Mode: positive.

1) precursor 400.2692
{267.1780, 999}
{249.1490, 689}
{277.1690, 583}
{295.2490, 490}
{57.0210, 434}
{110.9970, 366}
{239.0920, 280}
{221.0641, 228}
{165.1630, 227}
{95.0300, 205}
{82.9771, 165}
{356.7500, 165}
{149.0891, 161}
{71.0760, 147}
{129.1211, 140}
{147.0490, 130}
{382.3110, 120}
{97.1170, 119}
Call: Ion formula probably C21H38NO6+. Much of the strong signal is not assigned to this ion. It comes off at 36.3 min.

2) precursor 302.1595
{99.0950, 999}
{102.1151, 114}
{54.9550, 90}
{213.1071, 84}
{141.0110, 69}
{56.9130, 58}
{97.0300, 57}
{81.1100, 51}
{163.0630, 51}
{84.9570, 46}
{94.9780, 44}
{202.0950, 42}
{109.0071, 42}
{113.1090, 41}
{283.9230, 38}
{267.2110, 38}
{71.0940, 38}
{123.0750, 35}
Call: Composition C14H24NO6+; not identified further. A better scan would help confirm this. Much of the strong signal is not assigned to this ion. It comes off at 36.3 min.

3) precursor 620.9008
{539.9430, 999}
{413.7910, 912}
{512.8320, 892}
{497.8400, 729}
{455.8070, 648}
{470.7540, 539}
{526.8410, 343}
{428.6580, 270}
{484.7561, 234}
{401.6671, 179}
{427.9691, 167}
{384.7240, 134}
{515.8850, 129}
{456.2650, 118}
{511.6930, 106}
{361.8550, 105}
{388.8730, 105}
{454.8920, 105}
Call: Likely inorganic or metal-containing ion. It comes off at 36.3 min.

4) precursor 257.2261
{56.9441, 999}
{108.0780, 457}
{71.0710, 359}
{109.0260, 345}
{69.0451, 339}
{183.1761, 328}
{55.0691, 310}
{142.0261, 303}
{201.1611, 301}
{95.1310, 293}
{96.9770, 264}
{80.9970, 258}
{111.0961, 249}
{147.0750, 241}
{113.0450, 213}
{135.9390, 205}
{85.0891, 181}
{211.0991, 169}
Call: No formula scored well. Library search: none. It comes off at 36.3 min.

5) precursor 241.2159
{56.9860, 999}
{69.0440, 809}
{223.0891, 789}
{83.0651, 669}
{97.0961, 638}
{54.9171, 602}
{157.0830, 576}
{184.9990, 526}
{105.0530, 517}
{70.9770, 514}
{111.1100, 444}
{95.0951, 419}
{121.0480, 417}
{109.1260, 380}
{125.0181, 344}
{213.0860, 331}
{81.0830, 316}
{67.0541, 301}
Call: No formula scored well. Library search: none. It comes off at 36.3 min.

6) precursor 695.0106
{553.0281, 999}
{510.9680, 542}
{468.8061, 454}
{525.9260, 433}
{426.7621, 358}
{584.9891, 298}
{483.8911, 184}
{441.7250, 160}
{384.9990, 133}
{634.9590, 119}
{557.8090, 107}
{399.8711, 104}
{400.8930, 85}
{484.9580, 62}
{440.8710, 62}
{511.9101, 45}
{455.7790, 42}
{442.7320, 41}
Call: Likely inorganic or metal-containing ion. It comes off at 36.3 min.

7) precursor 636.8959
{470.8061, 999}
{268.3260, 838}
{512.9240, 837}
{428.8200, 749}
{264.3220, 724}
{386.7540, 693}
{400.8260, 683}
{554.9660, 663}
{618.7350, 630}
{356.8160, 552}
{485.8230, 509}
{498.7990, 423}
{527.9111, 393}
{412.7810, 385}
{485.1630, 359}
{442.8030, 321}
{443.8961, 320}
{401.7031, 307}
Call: Likely inorganic or metal-containing ion. It comes off at 36.3 min.

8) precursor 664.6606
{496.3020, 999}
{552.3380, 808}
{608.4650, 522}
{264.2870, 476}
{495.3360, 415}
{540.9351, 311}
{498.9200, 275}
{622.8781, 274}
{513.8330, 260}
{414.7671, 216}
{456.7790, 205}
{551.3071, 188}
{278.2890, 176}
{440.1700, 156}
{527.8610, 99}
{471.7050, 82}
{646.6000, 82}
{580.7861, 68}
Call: Composition C43H86NO3+; not identified further. A better scan would help confirm this. Much of the strong signal is not assigned to this ion. It comes off at 36.3 min.

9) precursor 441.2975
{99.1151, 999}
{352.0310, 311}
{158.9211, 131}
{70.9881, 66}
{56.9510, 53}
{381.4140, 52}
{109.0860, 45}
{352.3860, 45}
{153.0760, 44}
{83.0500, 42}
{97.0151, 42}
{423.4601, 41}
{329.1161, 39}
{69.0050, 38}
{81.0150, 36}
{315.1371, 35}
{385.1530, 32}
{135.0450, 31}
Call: Ion formula probably C23H41N2O6+. Another ion of the same compound would help confirm this. Much of the strong signal is not assigned to this ion. It comes off at 36.3 min.

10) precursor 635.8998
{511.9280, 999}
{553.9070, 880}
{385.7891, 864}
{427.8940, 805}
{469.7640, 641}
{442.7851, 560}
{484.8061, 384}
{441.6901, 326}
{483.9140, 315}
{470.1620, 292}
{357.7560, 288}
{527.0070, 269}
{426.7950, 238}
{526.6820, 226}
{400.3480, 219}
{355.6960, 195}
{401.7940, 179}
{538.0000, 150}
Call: Likely inorganic or metal-containing ion. It comes off at 36.3 min.

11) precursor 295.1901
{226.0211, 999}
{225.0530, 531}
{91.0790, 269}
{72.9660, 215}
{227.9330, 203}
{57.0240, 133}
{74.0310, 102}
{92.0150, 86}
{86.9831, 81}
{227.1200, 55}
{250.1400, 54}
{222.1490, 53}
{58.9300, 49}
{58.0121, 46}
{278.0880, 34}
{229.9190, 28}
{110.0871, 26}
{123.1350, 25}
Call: Likely siloxane background ion. A better scan would help confirm this. It comes off at 36.3 min.

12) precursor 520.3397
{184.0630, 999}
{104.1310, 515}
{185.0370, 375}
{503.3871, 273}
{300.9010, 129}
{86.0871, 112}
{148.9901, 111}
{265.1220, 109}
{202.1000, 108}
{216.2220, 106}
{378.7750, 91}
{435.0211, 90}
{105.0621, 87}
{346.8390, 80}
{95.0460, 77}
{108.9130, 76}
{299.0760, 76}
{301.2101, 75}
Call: Ion formula probably C26H51NO7P+. A better scan would help confirm this. It comes off at 36.3 min.

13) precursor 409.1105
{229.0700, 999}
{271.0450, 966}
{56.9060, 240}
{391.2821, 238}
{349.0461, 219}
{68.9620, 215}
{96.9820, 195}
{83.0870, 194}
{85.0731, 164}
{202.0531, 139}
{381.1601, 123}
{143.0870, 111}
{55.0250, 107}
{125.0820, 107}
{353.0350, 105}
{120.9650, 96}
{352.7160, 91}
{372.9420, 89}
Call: Ion formula probably C17H22NaO10+. It comes off at 36.3 min.

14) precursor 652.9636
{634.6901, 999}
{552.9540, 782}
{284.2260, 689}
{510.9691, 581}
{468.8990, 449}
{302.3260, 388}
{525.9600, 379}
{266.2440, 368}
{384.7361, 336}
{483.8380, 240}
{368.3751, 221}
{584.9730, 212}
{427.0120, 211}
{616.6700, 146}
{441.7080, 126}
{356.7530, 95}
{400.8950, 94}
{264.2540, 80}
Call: Likely inorganic or metal-containing ion. It comes off at 36.3 min.

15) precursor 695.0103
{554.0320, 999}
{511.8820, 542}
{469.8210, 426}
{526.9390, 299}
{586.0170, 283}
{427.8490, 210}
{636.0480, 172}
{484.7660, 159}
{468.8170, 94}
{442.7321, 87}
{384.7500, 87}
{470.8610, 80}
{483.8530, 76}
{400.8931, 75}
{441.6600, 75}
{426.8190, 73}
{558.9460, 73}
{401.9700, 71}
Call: Likely inorganic or metal-containing ion. It comes off at 36.3 min.

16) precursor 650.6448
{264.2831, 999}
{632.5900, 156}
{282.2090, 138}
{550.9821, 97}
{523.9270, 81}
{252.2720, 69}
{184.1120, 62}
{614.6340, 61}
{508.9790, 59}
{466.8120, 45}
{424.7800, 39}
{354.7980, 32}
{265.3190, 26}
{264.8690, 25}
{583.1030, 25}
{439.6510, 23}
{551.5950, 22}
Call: Composition C42H84NO3+; not identified further. A better scan would help confirm this. It comes off at 36.3 min.

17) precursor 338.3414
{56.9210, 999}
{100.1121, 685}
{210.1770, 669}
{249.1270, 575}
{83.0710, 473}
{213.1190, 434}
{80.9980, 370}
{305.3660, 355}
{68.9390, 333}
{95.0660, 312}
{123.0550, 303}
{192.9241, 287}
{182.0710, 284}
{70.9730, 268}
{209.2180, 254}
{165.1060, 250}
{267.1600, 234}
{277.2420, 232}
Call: No formula scored well. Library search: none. It comes off at 36.3 min.

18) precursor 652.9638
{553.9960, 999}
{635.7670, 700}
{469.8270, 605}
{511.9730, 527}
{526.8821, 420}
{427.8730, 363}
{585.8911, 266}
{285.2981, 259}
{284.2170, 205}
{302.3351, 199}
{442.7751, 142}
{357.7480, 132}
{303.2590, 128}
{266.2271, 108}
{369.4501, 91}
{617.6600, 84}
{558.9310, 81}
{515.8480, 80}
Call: Likely inorganic or metal-containing ion. It comes off at 36.3 min.

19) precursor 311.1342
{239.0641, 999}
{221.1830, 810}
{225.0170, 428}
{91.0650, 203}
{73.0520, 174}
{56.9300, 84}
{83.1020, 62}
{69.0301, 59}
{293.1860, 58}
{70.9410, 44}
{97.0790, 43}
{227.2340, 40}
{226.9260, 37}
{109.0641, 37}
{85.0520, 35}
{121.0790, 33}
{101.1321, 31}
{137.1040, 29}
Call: Likely siloxane background ion. A better scan would help confirm this. It comes off at 36.3 min.

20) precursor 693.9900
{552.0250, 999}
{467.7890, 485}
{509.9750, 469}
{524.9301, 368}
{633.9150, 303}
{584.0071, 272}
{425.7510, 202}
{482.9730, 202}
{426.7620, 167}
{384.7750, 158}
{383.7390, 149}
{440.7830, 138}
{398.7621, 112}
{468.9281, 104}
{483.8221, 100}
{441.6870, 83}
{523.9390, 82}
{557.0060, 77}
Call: Likely inorganic or metal-containing ion. It comes off at 36.3 min.

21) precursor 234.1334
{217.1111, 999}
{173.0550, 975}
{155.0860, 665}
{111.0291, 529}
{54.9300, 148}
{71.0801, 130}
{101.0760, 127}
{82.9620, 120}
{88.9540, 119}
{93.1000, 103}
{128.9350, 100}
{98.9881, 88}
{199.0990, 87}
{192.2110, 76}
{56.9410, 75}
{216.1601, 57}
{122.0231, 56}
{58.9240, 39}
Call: Ion formula probably C10H20NO5+. Much of the strong signal is not assigned to this ion. It comes off at 36.3 min.

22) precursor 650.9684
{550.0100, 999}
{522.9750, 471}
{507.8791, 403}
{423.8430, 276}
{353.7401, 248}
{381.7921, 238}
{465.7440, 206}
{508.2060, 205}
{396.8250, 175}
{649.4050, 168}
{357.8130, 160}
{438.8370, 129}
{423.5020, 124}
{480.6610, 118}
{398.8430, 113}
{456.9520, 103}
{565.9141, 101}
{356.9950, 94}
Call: Likely inorganic or metal-containing ion. It comes off at 36.3 min.

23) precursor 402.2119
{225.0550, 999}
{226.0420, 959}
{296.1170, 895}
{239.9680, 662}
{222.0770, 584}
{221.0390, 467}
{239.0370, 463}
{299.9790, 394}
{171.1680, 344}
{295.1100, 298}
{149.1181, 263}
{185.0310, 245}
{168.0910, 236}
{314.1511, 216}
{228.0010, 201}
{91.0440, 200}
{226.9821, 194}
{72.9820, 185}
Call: Likely siloxane background ion. A better scan would help confirm this. It comes off at 36.3 min.

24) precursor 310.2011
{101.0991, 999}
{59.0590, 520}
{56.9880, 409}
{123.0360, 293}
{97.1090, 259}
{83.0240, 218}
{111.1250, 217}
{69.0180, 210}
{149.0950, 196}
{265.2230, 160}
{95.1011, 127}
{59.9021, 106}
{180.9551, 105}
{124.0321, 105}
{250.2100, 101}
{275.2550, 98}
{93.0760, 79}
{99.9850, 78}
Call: Ion formula probably C17H28NO4+. Much of the strong signal is not assigned to this ion. It comes off at 36.3 min.

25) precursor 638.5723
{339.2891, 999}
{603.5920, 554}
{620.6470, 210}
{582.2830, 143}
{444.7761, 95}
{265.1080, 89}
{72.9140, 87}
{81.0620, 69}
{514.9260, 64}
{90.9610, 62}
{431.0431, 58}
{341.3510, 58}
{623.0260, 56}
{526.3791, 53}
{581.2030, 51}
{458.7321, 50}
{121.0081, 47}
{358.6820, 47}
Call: Ion C39H76NO5+, likely [M+NH4]+ of C39H72O5; structure open. It comes off at 36.3 min.
Fragment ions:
- 339.2891: C21H39O3+

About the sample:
Species: Homo sapiens
MS platform: Orbitrap Eclipse
Sample: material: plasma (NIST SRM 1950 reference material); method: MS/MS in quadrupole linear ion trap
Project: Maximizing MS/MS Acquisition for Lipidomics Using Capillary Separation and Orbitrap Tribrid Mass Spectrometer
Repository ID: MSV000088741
